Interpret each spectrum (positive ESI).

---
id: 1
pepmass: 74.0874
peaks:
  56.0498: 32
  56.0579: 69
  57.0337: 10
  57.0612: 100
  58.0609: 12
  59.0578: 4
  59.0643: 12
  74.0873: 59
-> Losses from the precursor: NH3 to 57.0612. The ion is C4H10N+. What was isolated is the M+2 isotope of that ion. It comes off at 157 s.

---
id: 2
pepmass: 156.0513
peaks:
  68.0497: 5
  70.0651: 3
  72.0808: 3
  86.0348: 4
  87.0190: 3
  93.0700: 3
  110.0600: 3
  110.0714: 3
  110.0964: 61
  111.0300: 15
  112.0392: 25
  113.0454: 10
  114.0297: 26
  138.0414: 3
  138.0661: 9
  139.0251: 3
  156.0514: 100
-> Losses from the precursor: CH3NO to 111.0300. Likely formula C4H5N5O2 ([M+H]+, ion C4H6N5O2+). It comes off at 158 s.

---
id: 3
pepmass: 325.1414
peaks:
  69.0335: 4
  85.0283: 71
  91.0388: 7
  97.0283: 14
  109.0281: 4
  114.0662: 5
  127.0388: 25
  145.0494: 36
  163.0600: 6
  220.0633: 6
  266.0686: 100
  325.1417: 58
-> Losses from the precursor: C3H9N to 266.0686. By mass alone: 145.0494 C6H9O4+, 127.0388 C6H7O3+, 97.0283 C5H5O2+, 91.0388 C3H7O3+, 85.0283 C4H5O2+. Candidate ion formulas, none certain: C12H25N2O6S+ 0.70. If right, neutral C12H24N2O6S, [M+H]+. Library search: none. It comes off at 159 s.

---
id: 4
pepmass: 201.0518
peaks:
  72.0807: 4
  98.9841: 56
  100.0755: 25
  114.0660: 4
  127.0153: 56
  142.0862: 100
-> Best ion formula, uncertain: C5H14O6P+. It comes off at 159 s.

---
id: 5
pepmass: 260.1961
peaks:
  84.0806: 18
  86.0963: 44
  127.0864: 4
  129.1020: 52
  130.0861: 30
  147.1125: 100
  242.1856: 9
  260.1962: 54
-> Likely formula C12H25N3O3 ([M+H]+, ion C12H26N3O3+). It comes off at 160 s.
Candidates for C12H25N3O3 [M+H]+, with the chance of each: isoleucyl-lysine, CCC(C)C(N)C(=O)NC(CCCCN)C(=O)O, p=20%; leucyllysine, CC(C)CC(N)C(=O)NC(CCCCN)C(=O)O, p=12%; other, p=68%

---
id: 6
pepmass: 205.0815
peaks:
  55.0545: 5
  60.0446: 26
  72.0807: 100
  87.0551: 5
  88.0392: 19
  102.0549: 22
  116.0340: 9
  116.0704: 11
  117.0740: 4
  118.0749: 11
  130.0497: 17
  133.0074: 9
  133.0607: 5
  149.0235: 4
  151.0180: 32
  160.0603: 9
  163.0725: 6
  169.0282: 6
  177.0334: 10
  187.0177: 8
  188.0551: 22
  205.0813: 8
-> Losses from the precursor: NH3 to 188.0551, C2H5NO2 to 130.0497. Likely formula C7H12N2O5 ([M+H]+, ion C7H13N2O5+). It comes off at 160 s.

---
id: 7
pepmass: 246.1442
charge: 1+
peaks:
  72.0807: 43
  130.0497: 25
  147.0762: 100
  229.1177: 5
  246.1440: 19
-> Tentatively H-Val-Gln-OH, CC(C)C(N)C(=O)NC(CCC(N)=O)C(=O)O or a related isomer (C10H19N3O4, [M+H]+). It comes off at 161 s.
Candidates for C10H19N3O4 [M+H]+, with the chance of each: H-Val-Gln-OH, CC(C)C(N)C(=O)NC(CCC(N)=O)C(=O)O, p=65%; other, p=35%

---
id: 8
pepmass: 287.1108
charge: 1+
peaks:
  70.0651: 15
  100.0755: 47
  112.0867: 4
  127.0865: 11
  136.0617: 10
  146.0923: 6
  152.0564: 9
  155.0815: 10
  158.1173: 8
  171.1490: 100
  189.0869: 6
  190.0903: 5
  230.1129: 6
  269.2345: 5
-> By mass alone: 155.0815 C7H11N2O2+, 136.0617 C5H6N5+, 127.0865 C6H11N2O+, 100.0755 C5H10NO+, 70.0651 C4H8N+. No confident formula. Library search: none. It comes off at 161 s.

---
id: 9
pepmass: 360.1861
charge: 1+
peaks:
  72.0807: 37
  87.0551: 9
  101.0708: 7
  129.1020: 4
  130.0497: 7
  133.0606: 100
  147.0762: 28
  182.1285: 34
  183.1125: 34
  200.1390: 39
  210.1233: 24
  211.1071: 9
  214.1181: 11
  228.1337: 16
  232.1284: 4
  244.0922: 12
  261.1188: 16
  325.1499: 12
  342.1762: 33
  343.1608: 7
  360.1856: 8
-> Losses from the precursor: H2O to 342.1762, H2O + NH3 to 325.1499. Tentatively Gln-Val-Asn, CC(C)C(NC(=O)C(N)CCC(N)=O)C(=O)NC(CC(N)=O)C(=O)O or a related isomer (C14H25N5O6, [M+H]+). It comes off at 163 s.
Candidates for C14H25N5O6 [M+H]+, with the chance of each: Gln-Val-Asn, CC(C)C(NC(=O)C(N)CCC(N)=O)C(=O)NC(CC(N)=O)C(=O)O, p=41%; other, p=59%

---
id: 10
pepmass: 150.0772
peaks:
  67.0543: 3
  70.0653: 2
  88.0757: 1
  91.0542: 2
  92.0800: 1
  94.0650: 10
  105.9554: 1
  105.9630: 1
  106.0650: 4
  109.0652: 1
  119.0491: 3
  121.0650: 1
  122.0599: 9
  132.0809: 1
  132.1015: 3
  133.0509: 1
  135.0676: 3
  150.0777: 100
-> Likely formula C6H7N5 ([M+H]+, ion C6H8N5+). It comes off at 164 s.

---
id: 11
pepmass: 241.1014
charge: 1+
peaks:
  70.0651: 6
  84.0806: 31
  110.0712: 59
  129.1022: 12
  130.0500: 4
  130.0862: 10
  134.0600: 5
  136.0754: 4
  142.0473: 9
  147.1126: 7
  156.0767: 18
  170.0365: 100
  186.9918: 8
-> By mass alone: 130.0862 C6H12NO2+, 129.1022 C6H13N2O+, 84.0806 C5H10N+, 70.0651 C4H8N+. No confident formula. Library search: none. It comes off at 164 s.

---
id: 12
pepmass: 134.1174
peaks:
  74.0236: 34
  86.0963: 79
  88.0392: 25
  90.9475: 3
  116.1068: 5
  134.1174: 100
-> Likely formula C6H15NO2 ([M+H]+, ion C6H16NO2+). A better scan would help confirm this. It comes off at 164 s.

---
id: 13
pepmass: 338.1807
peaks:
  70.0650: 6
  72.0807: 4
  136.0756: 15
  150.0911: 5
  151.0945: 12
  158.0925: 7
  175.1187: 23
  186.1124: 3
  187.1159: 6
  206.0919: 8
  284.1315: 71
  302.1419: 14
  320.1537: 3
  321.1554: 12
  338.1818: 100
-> Losses from the precursor: NH3 to 321.1554. Likely formula C15H23N5O4 ([M+H]+, ion C15H24N5O4+). It comes off at 165 s.

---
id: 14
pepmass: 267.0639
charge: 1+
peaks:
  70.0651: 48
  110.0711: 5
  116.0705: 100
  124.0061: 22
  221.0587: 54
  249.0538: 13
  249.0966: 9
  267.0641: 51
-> Losses from the precursor: H2O to 249.0538, CH2O2 to 221.0587. [M+H]+ of C8H14N2O6S; probably 1-(2-amino-3-sulfopropanoyl)pyrrolidine-2-carboxylic acid, NC(CS(=O)(=O)O)C(=O)N1CCCC1C(=O)O or a near isomer. It comes off at 165 s.
Candidates for C8H14N2O6S [M+H]+, with the chance of each: 1-(2-amino-3-sulfopropanoyl)pyrrolidine-2-carboxylic acid, NC(CS(=O)(=O)O)C(=O)N1CCCC1C(=O)O, p=80%; other, p=20%

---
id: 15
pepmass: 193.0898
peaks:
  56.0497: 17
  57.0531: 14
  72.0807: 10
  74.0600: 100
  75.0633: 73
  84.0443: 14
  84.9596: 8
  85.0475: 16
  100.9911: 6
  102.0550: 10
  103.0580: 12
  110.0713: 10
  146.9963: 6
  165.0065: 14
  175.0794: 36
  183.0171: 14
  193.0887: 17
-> Losses from the precursor: H2O to 175.0794. Best ion formula, uncertain: C7H14NO5+. What was isolated is the M+1 isotope of that ion. It comes off at 166 s.

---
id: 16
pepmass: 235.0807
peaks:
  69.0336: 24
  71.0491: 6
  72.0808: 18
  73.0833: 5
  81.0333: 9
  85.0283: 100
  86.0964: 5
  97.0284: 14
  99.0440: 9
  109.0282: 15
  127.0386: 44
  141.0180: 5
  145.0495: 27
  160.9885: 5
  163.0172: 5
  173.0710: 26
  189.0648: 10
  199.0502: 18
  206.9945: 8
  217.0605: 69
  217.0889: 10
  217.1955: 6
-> By mass alone: 145.0495 C6H9O4+, 127.0386 C6H7O3+, 85.0283 C4H5O2+, 72.0808 C4H10N+, 69.0336 C4H5O+. No confident formula. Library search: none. It comes off at 167 s.

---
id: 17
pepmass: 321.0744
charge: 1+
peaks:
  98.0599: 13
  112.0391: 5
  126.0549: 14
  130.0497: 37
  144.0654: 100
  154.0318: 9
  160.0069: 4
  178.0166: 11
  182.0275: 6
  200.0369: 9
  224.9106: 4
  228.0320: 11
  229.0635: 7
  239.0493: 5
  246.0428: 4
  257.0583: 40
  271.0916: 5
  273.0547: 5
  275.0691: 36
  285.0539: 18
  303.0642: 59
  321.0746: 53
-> Losses from the precursor: H2O to 303.0642, 2 H2O to 285.0539, CH2O2 to 275.0691, CH2O2 + H2O to 257.0583. Likely formula C11H16N2O7S ([M+H]+, ion C11H17N2O7S+). Likely class: Carboxylic acids and derivatives. It comes off at 167 s.

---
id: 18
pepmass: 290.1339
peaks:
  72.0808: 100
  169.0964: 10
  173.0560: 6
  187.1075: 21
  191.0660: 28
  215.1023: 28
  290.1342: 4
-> Losses from the precursor: C2H5NO2 to 215.1023. Tentatively Val-Asp-Gly, CC(C)C(N)C(=O)NC(CC(=O)O)C(=O)NCC(=O)O or a related isomer (C11H19N3O6, [M+H]+). It comes off at 168 s.
Candidates for C11H19N3O6 [M+H]+, with the chance of each: Val-Asp-Gly, CC(C)C(N)C(=O)NC(CC(=O)O)C(=O)NCC(=O)O, p=52%; other, p=48%

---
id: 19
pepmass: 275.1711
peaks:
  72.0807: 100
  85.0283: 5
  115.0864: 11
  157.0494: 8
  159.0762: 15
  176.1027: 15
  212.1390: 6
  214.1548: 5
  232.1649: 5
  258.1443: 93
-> Losses from the precursor: NH3 to 258.1443. [M+H]+ of C11H22N4O4; probably CC(C)C(NC(=O)C(N)CCCNC(N)=O)C(=O)O or a near isomer. It comes off at 169 s.
Candidates for C11H22N4O4 [M+H]+, with the chance of each: CC(C)C(NC(=O)C(N)CCCNC(N)=O)C(=O)O, p=71%; other, p=29%

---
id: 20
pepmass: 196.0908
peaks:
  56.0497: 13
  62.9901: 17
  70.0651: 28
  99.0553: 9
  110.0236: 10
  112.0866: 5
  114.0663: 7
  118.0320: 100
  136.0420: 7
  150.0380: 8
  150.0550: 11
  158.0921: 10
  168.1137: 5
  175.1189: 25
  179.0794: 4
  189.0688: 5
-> By mass alone: 158.0921 C6H12N3O2+, 70.0651 C4H8N+, 56.0497 C3H6N+. No confident formula. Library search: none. It comes off at 169 s.

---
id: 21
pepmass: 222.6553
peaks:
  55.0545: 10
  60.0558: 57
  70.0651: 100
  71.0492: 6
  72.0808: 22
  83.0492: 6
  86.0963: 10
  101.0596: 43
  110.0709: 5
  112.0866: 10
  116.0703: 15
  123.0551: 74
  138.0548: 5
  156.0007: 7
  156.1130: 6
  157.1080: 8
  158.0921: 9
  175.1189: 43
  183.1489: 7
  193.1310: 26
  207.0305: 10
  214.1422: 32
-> No confident formula. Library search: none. It comes off at 170 s.

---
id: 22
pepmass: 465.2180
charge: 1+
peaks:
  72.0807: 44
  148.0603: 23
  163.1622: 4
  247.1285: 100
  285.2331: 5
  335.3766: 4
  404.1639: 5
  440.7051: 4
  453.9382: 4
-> Best ion formula, uncertain: C18H33N4O10+. It comes off at 171 s.

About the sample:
Sample origin: Homo sapiens
Preparation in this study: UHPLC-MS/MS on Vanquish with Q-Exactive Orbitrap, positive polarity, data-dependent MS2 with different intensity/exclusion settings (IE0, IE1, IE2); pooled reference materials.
Material: vaginal fluid
Method: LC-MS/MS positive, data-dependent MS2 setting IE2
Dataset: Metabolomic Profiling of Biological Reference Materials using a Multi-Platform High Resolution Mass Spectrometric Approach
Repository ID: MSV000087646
